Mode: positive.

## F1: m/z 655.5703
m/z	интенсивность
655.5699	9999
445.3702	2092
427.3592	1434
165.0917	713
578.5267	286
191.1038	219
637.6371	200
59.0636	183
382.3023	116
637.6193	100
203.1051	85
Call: Tentative composition C39H76NO6+. The selected precursor is its M+1 isotope peak. Elutes at 8.4 min.

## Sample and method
Study organism: Homo sapiens/Rattus norvegicus
Method: QTOF positive mode
Data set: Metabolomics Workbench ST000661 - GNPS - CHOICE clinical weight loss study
